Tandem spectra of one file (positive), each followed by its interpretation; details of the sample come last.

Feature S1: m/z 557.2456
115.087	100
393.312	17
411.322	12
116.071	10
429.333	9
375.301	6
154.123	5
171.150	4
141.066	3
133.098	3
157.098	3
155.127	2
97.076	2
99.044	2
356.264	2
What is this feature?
Low-mass fragments fit 154.123 C9H16NO+, 116.071 C5H10NO2+, 115.087 C5H11N2O+. RT 8.7 min.

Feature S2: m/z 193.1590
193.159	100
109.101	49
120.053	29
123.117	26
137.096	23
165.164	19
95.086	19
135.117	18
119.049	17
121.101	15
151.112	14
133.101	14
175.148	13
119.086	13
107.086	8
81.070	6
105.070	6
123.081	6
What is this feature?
Low-mass fragments fit 165.164 C12H21+, 151.112 C10H15O+, 137.096 C9H13O+, 135.117 C10H15+, 133.101 C10H13+, 123.117 C9H15+, 123.081 C8H11O+, 121.101 C9H13+, 119.086 C9H11+, 109.101 C8H13+, 107.086 C8H11+, 105.070 C8H9+, 95.086 C7H11+, 81.070 C6H9+. RT 8.4 min.

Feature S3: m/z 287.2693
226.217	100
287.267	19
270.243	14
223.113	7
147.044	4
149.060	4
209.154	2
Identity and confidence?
Unassigned. RT 8.2 min.

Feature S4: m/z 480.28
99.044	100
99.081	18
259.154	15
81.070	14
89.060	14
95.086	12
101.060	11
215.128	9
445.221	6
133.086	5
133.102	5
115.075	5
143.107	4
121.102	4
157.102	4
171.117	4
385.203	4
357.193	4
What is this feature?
Low-mass fragments fit 133.086 C6H13O3+, 101.060 C5H9O2+, 99.081 C6H11O+, 99.044 C5H7O2+, 95.086 C7H11+, 89.060 C4H9O2+, 81.070 C6H9+. RT 8.2 min.

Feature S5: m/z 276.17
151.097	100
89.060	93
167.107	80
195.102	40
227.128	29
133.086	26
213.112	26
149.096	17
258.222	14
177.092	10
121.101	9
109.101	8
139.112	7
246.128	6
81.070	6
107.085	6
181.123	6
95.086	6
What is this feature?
Low-mass fragments fit 149.096 C10H13O+, 139.112 C9H15O+, 121.101 C9H13+, 109.101 C8H13+, 107.085 C8H11+, 95.086 C7H11+, 89.060 C4H9O2+, 81.070 C6H9+. RT 8.2 min.

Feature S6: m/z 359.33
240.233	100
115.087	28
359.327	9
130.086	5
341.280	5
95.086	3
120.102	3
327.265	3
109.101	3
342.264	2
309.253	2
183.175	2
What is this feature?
Low-mass fragments fit 130.086 C6H12NO2+, 115.087 C5H11N2O+. RT 8.2 min.

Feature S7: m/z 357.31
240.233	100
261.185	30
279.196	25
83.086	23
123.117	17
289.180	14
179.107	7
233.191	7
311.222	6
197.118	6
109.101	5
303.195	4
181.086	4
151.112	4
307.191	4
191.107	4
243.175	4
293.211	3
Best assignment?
Low-mass fragments fit 123.117 C9H15+, 109.101 C8H13+, 83.086 C6H11+. RT 9.0 min.

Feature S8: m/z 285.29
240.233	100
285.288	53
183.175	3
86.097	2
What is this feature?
Not annotated. RT 8.6 min.

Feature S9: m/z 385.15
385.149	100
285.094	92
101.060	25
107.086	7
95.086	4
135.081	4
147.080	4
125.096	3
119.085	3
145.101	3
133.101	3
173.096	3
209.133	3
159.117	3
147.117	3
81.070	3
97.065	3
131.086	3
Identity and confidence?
Low-mass fragments fit 107.086 C8H11+, 101.060 C5H9O2+. RT 8.4 min.

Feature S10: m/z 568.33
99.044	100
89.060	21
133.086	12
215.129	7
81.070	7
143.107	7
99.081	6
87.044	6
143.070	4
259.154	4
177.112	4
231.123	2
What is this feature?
Low-mass fragments fit 143.107 C8H15O2+, 133.086 C6H13O3+, 99.081 C6H11O+, 99.044 C5H7O2+, 89.060 C4H9O2+, 87.044 C4H7O2+, 81.070 C6H9+. RT 8.2 min.

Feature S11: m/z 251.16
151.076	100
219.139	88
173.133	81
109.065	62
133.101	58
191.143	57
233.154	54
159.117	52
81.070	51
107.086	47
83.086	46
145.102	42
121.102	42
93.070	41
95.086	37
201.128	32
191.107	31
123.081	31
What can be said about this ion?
Low-mass fragments fit 173.133 C13H17+, 145.102 C11H13+, 121.102 C9H13+, 95.086 C7H11+, 83.086 C6H11+. RT 8.9 min.

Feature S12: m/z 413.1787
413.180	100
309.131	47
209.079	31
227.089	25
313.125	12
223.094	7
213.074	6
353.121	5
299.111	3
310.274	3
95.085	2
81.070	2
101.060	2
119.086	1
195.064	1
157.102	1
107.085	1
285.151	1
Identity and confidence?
Not annotated. RT 8.2 min.

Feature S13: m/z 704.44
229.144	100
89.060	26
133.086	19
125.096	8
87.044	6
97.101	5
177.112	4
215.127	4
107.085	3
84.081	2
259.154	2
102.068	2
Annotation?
Low-mass fragments fit 133.086 C6H13O3+, 125.096 C8H13O+, 89.060 C4H9O2+, 87.044 C4H7O2+. RT 8.1 min.

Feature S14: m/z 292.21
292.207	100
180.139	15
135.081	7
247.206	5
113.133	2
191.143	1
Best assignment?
Low-mass fragments fit 113.133 C8H17+. RT 8.7 min.

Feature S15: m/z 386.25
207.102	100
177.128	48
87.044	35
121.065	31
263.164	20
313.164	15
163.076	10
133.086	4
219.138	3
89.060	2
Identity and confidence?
Low-mass fragments fit 121.065 C8H9O+, 87.044 C4H7O2+. RT 8.8 min.

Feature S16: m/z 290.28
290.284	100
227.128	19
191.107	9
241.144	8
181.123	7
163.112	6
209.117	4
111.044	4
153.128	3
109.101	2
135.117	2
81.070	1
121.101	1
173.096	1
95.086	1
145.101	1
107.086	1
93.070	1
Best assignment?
Low-mass fragments fit 81.070 C6H9+. RT 9.1 min.

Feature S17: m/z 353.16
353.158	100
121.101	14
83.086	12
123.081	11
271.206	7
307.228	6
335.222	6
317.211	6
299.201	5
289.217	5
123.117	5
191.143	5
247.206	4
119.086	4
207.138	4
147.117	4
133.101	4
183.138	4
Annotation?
Low-mass fragments fit 147.117 C11H15+, 133.101 C10H13+, 123.117 C9H15+, 123.081 C8H11O+, 121.101 C9H13+, 119.086 C9H11+, 83.086 C6H11+. RT 8.6 min.

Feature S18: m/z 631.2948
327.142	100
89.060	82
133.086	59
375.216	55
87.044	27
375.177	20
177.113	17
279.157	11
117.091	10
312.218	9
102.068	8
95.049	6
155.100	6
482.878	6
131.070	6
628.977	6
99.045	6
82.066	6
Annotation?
Low-mass fragments fit 133.086 C6H13O3+, 131.070 C6H11O3+, 117.091 C6H13O2+, 99.045 C5H7O2+, 95.049 C6H7O+, 89.060 C4H9O2+, 87.044 C4H7O2+, 82.066 C5H8N+. RT 8.6 min.

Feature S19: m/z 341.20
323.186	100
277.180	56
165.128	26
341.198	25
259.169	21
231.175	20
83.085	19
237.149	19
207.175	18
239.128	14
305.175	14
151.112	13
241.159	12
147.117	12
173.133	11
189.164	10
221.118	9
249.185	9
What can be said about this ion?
Low-mass fragments fit 173.133 C13H17+, 165.128 C11H17O+, 151.112 C10H15O+, 147.117 C11H15+. RT 8.5 min.

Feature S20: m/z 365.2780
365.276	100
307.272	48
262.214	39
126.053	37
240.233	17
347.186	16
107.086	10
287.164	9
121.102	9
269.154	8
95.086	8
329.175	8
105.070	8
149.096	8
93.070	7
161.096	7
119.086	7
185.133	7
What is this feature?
Low-mass fragments fit 149.096 C10H13O+, 121.102 C9H13+, 119.086 C9H11+, 107.086 C8H11+, 105.070 C8H9+, 95.086 C7H11+, 93.070 C7H9+. RT 8.5 min.

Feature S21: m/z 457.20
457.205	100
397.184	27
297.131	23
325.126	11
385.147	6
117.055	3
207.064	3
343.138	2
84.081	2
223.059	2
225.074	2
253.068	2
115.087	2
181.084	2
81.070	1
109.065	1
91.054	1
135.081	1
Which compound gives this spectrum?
Low-mass fragments fit 117.055 C5H9O3+, 115.087 C5H11N2O+, 84.081 C5H10N+. RT 8.2 min.

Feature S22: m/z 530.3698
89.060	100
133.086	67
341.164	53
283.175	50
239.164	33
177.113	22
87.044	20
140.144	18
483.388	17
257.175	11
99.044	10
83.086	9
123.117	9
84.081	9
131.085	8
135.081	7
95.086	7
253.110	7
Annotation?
Low-mass fragments fit 140.144 C9H18N+, 133.086 C6H13O3+, 131.085 C10H11+, 123.117 C9H15+, 99.044 C5H7O2+, 95.086 C7H11+, 89.060 C4H9O2+, 87.044 C4H7O2+, 84.081 C5H10N+, 83.086 C6H11+. RT 8.6 min.

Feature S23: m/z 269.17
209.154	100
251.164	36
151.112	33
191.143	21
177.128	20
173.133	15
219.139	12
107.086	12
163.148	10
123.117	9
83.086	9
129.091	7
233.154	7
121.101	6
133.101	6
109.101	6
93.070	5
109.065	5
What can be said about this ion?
Low-mass fragments fit 163.148 C12H19+, 151.112 C10H15O+, 133.101 C10H13+, 123.117 C9H15+, 121.101 C9H13+, 109.101 C8H13+, 107.086 C8H11+, 93.070 C7H9+, 83.086 C6H11+. RT 8.8 min.

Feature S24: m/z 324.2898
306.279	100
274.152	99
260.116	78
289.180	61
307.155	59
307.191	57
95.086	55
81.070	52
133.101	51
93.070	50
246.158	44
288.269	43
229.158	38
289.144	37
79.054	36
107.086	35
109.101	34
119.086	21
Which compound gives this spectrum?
Low-mass fragments fit 119.086 C9H11+, 109.101 C8H13+, 107.086 C8H11+, 95.086 C7H11+, 93.070 C7H9+, 81.070 C6H9+, 79.054 C6H7+. RT 8.1 min.

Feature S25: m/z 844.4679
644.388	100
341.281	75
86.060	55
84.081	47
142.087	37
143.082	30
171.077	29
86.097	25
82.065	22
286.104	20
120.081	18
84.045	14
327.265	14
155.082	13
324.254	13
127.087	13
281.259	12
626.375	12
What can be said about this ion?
Low-mass fragments fit 171.077 C7H11N2O3+, 155.082 C7H11N2O2+, 143.082 C6H11N2O2+, 142.087 C7H12NO2+, 127.087 C6H11N2O+, 120.081 C8H10N+, 86.097 C5H12N+, 86.060 C4H8NO+, 84.081 C5H10N+, 84.045 C4H6NO+, 82.065 C5H8N+. RT 8.0 min.

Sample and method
Source given for the study: environmental samples
Mass spectrometer: Q Exactive
Setting: coral reef, Moorea
Extract: solid-phase extraction (PPL)
Material: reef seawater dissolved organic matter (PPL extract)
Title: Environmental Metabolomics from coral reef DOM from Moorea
